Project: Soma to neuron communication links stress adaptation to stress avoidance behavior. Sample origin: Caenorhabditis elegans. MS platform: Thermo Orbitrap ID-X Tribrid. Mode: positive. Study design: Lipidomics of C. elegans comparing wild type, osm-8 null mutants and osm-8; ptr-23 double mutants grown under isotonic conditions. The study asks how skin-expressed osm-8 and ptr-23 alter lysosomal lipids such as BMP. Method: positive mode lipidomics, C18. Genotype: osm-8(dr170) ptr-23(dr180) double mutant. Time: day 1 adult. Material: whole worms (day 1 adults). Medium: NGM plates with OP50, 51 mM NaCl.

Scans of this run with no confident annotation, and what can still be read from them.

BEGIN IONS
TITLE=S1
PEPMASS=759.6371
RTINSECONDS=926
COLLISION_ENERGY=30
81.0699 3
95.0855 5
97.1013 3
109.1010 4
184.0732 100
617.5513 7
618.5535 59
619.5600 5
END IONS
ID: Probably SM 38:1;O2, C43H87N2O6P, as [M+H]+. The spectrum may be mixed.

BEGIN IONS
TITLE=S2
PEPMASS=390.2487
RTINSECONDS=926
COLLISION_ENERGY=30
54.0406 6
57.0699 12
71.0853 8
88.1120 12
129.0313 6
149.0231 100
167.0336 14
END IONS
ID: Ion formula probably C19H36NO7+. Another ion of the same compound would help confirm this.

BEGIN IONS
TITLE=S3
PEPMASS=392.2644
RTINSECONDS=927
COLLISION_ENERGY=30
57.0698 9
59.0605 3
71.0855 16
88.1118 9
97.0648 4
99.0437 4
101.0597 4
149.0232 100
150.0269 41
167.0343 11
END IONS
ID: Ion formula probably C19H38NO7+. Another ion of the same compound would help confirm this. The spectrum may be mixed.

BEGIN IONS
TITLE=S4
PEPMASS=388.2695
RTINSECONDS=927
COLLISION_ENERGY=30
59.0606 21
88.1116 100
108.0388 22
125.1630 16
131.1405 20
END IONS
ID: Fragments with one fitting formula: 88.1116 C5H14N+, 59.0606 C2H7N2+. Tentative formulas, best first: C20H38NO6+ (36% of fragment height). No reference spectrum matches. The spectrum may be mixed.

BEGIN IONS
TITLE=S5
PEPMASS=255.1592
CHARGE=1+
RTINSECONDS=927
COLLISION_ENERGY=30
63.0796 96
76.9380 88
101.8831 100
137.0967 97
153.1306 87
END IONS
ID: Ion formula probably C14H23O4+. This scan alone may not settle the call. Much of the strong signal is not assigned to this ion. The spectrum may be mixed.

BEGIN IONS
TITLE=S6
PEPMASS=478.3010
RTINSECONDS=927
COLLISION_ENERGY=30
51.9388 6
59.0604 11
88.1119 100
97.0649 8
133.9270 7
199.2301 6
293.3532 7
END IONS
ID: Fragments with one fitting formula: 97.0649 C6H9O+, 88.1119 C5H14N+, 59.0604 C2H7N2+. No formula scored well. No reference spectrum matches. The spectrum may be mixed.

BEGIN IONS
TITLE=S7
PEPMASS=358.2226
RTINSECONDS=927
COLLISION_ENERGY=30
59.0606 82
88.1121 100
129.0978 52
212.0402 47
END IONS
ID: Ion formula probably C18H32NO6+. Another ion of the same compound would help confirm this. Much of the strong signal is not assigned to this ion. The spectrum may be mixed.

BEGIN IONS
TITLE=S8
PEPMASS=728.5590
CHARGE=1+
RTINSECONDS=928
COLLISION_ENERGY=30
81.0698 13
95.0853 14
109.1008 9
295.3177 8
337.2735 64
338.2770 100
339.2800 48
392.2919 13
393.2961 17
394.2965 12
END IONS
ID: Ion formula C41H79NO7P+; adduct and structure open.

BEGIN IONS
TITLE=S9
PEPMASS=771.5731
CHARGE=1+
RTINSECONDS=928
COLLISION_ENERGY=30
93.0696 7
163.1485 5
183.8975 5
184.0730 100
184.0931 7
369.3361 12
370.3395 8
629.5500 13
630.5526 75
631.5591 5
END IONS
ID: Mass differences fit C2H8NO4P to 630.5526. Ion formula C43H81NO8P+; adduct and structure open. What was isolated is the M+1 isotope of that ion.

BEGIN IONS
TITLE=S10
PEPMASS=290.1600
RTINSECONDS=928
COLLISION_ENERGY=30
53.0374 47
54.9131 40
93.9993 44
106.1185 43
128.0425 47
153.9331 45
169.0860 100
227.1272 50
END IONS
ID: Ion formula C13H24NO6+; adduct and structure open. This scan alone may not settle the call.

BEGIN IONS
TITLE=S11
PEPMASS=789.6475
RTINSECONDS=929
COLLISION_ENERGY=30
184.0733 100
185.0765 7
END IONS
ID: Ion formula probably C44H90N2O7P+. The spectrum may be mixed.

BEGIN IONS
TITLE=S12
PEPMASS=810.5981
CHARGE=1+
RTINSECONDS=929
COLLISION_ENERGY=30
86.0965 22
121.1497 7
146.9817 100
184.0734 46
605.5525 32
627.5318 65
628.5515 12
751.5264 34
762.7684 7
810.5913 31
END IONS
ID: Ion formula C44H86NNaO8P+; adduct and structure open. This scan alone may not settle the call.

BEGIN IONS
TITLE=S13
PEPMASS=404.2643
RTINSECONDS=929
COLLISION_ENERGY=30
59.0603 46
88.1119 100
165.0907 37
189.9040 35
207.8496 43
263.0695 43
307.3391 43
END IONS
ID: Ion formula probably C20H38NO7+. Another ion of the same compound would help confirm this. Much of the strong signal is not assigned to this ion.

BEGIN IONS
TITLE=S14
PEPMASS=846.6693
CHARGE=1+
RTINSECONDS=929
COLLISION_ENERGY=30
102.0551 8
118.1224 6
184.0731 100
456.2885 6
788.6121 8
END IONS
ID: Fragments with one fitting formula: 118.1224 C6H16NO+, 102.0551 C4H8NO2+. No formula scored well. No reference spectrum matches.

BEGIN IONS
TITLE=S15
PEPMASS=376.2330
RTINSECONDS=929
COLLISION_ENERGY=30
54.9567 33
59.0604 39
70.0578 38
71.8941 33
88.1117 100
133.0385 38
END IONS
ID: Ion formula probably C18H34NO7+. This scan alone may not settle the call. Much of the strong signal is not assigned to this ion.

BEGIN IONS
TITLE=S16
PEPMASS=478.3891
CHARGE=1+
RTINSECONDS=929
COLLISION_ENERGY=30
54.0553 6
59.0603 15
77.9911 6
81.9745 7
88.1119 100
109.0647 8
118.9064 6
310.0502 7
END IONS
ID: Ion formula probably C29H52NO4+. The spectrum may be mixed.

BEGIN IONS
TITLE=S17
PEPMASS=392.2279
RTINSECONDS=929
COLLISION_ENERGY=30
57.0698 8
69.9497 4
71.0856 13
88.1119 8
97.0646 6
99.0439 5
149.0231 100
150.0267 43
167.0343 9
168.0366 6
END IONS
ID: Ion formula probably C18H34NO8+. This spectrum alone may not be enough to confirm it. The spectrum may be mixed.

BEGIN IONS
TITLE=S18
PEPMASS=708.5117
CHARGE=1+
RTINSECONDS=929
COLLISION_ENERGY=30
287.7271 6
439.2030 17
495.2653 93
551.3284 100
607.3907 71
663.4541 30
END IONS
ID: Mass differences fit C2H7N to 663.4541. Tentative formulas, best first: C44H71NO4P+ (94% of fragment height). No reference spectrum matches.

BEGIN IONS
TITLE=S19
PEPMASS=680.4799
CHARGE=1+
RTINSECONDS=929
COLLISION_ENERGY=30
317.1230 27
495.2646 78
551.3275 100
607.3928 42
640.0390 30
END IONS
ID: [M+NH4]+ of C42H63O4P; a weak lead is Tris(2,4-di-tert-butylphenyl)phosphate, CC(C)(C)c1ccc(OP(=O)(Oc2ccc(C(C)(C)C)cc2C(C)(C)C)Oc2ccc(C(C)(C)C)cc2C(C)(C)C)c(C(C)(C)C)c1 or something close to it. This scan alone may not settle the call.
Candidates for C42H63O4P [M+NH4]+, with the chance of each: 25% Tris(2,4-di-tert-butylphenyl)phosphate, CC(C)(C)c1ccc(OP(=O)(Oc2ccc(C(C)(C)C)cc2C(C)(C)C)Oc2ccc(C(C)(C)C)cc2C(C)(C)C)c(C(C)(C)C)c1; 75% other

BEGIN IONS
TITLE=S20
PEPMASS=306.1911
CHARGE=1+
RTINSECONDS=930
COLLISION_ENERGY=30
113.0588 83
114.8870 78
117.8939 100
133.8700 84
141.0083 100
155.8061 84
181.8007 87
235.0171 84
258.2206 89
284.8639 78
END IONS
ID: Ion formula probably C14H28NO6+. Another ion of the same compound would help confirm this. Much of the strong signal is not assigned to this ion.

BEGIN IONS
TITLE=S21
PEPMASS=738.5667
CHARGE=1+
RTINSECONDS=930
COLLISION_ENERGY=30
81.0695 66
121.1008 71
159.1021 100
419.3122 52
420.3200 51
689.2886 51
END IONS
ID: Ion formula probably C46H76NO6+.

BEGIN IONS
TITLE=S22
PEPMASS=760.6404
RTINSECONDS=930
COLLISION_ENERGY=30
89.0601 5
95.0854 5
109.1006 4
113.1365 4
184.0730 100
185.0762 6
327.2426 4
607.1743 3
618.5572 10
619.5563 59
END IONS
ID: [M+H]+ of SM 38:1;O2, C43H87N2O6P. What was isolated is the M+1 isotope of that ion. The spectrum may be mixed.

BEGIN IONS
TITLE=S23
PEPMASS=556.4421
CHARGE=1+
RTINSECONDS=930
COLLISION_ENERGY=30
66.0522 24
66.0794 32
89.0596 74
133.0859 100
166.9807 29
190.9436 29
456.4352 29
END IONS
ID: Ion C28H62NO9+, likely [M+NH4]+ of C28H58O9; structure open.
Candidates for C28H58O9 [M+NH4]+, with the chance of each: 46% Octaethylene glycol monododecyl ether, CCCCCCCCCCCCOCCOCCOCCOCCOCCOCCOCCOCCO; 6% CCCCCCCOCCOCCOCCOCCOCCOCCOCCOCCOCCCCC; 6% CCCCCCOCCOCCOCCOCCOCCOCCOCCOCCOCCCCCC; 42% other

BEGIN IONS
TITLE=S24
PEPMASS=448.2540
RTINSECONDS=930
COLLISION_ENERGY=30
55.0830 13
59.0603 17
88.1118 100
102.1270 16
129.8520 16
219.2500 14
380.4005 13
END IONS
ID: Fragments with one fitting formula: 88.1118 C5H14N+, 59.0603 C2H7N2+. No formula scored well. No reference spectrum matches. The spectrum may be mixed.

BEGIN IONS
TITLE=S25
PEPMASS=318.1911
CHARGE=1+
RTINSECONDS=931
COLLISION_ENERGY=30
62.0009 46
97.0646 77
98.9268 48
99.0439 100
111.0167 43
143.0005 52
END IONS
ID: Ion formula probably C15H28NO6+. This scan alone may not settle the call.

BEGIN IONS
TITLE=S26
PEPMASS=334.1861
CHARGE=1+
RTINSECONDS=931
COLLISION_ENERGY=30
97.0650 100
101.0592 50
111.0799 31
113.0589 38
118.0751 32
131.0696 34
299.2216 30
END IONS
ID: Ion C15H28NO7+, likely [M+NH4]+ of C15H24O7; structure open.

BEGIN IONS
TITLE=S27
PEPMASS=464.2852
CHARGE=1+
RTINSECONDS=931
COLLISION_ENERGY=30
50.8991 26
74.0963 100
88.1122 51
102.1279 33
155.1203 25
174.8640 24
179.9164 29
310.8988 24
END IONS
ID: Ion formula probably C22H42NO9+. Another ion of the same compound would help confirm this.

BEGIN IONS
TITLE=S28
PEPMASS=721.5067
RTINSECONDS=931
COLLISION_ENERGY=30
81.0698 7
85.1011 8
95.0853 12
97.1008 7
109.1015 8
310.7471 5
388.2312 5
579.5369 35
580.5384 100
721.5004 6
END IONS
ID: Ion formula probably C44H70N2O4P+. Another ion of the same compound would help confirm this. The spectrum may be mixed.

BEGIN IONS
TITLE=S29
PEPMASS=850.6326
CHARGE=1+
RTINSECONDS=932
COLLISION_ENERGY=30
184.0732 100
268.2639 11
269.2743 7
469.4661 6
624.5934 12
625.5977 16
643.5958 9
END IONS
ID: Ion formula probably C49H89NO8P+.

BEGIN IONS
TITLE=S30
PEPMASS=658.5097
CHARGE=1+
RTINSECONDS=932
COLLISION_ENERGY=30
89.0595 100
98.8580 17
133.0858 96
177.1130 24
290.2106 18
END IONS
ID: Ion C33H72NO11+, likely [M+NH4]+ of C33H68O11; structure open.
Candidates for C33H68O11 [M+NH4]+, with the chance of each: 18% C13-Alcohol-10-ethoxylate, CCCCCCCCCCCCCOCCOCCOCCOCCOCCOCCOCCOCCOCCOCCO; 82% other

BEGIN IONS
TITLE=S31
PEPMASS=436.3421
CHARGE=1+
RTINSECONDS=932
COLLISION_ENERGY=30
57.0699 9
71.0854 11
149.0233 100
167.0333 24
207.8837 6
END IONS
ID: Ion C26H46NO4+, likely [M+NH4]+ of C26H42O4; structure open.
Candidates for C26H42O4 [M+NH4]+, with the chance of each: 11% Dinonyl phthalate, CCCCCCCCCOC(=O)c1ccccc1C(=O)OCCCCCCCCC; 5% Octyl decyl phthalate, CCCCCCCCCCOC(=O)c1ccccc1C(=O)OCCCCCCCC; 4% 1-O-heptyl 2-O-undecyl benzene-1,2-dicarboxylate, CCCCCCCCCCCOC(=O)c1ccccc1C(=O)OCCCCCCC; 3% bis(2-ethylheptyl) benzene-1,2-dicarboxylate, CCCCCC(CC)COC(=O)c1ccccc1C(=O)OCC(CC)CCCCC; 77% other

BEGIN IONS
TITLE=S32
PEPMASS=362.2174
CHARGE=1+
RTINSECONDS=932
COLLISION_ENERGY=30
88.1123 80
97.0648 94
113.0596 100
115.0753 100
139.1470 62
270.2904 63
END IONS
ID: Ion formula probably C17H32NO7+. This scan alone may not settle the call.

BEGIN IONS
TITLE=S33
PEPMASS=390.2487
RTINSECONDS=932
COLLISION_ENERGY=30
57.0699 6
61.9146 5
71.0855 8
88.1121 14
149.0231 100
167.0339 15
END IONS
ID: Ion formula probably C19H36NO7+. Another ion of the same compound would help confirm this.

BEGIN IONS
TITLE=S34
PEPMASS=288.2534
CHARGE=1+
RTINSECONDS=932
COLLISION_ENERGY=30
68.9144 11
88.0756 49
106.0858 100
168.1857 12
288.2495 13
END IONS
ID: [M+H]+ of C16H33NO3; a weak lead is Lauryl diethanolamide, CCCCCCCCCCCC(=O)N(CCO)CCO or something close to it.
Candidates for C16H33NO3 [M+H]+, with the chance of each: 32% Lauryl diethanolamide, CCCCCCCCCCCC(=O)N(CCO)CCO; 68% other
